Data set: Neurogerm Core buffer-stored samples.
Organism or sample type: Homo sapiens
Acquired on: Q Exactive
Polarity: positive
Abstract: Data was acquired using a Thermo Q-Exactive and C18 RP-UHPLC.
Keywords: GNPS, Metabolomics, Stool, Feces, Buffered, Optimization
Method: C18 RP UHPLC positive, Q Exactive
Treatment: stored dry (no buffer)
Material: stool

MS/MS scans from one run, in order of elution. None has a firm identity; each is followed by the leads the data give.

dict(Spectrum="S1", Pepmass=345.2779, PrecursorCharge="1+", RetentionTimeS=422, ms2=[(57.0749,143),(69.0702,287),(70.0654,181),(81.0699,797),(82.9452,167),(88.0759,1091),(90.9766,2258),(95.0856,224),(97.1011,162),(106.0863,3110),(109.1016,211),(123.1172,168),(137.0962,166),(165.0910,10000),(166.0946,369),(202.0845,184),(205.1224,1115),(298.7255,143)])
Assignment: Tentative composition C21H38NaO2+. This ion alone may not settle the call.

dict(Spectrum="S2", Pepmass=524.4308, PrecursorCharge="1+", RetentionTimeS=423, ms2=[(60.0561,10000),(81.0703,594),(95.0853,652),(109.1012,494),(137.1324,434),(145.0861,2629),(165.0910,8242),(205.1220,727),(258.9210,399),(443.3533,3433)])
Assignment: Tentative composition C31H58NO5+.
Annotated peaks: m/z 81.0703 C6H9+ | m/z 95.0853 C7H11+ | m/z 109.1012 C8H13+ | m/z 137.1324 C10H17+ | m/z 145.0861 C7H13O3+ | m/z 165.0910 C10H13O2+ | m/z 205.1220 C13H17O2+ | m/z 443.3533 C29H47O3+ (loss of C2H11NO2)

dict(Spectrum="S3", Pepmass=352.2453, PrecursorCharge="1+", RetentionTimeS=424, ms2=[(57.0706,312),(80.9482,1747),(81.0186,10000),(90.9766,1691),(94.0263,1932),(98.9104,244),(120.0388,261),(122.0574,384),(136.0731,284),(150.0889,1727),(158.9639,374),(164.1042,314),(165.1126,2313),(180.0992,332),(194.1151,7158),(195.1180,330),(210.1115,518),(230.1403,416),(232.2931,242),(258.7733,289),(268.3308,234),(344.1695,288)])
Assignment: C18H35NNaO4+; most likely C18H35NO4 as [M+Na]+. No structure assigned.
Annotated peaks: m/z 81.0186 CH5O4+ | m/z 94.0263 C3H5NNaO+ | m/z 150.0889 C7H13NNaO+ | m/z 165.1126 C7H17O4+ | m/z 194.1151 C9H17NNaO2+
Candidates for C18H35NO4 [M+Na]+, with the chance of each: CCCCCCCCC1OOC(CCCCCCCC(N)=O)O1 (in silico): 0.19 | other: 0.81

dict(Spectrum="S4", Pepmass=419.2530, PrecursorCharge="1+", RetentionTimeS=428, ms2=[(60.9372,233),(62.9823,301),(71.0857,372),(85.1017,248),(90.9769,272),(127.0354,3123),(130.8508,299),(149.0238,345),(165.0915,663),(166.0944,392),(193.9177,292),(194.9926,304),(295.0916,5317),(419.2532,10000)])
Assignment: Fragments with one fitting formula: 165.0915 C10H13O2+, 71.0857 C5H11+.

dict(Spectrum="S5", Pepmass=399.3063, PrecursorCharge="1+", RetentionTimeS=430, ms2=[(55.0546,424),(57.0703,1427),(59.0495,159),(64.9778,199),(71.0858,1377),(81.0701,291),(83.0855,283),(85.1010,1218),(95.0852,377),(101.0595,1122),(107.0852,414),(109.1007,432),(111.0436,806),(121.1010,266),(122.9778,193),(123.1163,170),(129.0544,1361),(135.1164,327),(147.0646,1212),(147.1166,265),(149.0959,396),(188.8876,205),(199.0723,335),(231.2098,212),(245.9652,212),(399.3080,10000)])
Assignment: Fragments with one fitting formula: 147.1166 C11H15+, 135.1164 C10H15+, 129.0544 C6H9O3+, 123.1163 C9H15+, 121.1010 C9H13+, 109.1007 C8H13+, 107.0852 C8H11+, 101.0595 C5H9O2+, 95.0852 C7H11+, 85.1010 C6H13+, 83.0855 C6H11+, 81.0701 C6H9+, 71.0858 C5H11+, 59.0495 C3H7O+, 57.0703 C4H9+, 55.0546 C4H7+.

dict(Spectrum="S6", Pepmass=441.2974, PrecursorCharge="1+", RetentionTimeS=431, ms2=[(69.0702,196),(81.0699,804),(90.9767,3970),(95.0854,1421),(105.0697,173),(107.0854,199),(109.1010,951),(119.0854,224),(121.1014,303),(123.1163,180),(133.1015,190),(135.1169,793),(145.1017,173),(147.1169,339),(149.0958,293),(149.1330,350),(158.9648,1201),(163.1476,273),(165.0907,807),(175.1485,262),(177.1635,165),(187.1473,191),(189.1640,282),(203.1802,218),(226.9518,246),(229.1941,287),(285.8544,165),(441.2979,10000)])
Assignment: Tentative composition C26H42NaO4+.

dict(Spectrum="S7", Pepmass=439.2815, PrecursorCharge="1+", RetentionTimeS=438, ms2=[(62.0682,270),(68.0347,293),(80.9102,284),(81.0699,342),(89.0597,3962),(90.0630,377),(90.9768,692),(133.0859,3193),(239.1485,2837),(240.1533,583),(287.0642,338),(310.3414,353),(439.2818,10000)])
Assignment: Candidate ion formulas, none certain: C21H44O7P+ (55% of fragment height). Fragments with one fitting formula: 133.0859 C6H13O3+, 89.0597 C4H9O2+, 81.0699 C6H9+. Commonly read as 133.0859 (polyethylene glycol unit), 89.0597 (polyethylene glycol unit), though other structures fit.

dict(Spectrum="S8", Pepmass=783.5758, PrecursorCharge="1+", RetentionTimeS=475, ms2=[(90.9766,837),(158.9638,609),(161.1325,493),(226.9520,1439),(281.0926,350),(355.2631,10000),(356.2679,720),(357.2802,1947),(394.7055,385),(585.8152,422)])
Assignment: Tentative composition C48H79O8+. This ion alone may not settle the call.
Annotated peaks: m/z 161.1325 C12H17+ | m/z 355.2631 C24H35O2+ | m/z 357.2802 C24H37O2+

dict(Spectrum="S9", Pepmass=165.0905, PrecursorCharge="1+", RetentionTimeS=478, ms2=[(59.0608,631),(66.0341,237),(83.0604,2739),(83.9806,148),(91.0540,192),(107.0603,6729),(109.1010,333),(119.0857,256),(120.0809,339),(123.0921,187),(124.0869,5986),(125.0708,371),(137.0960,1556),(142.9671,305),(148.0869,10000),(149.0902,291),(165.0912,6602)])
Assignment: C10H13O2+; most likely C10H12O2 as [M+H]+. No structure assigned.
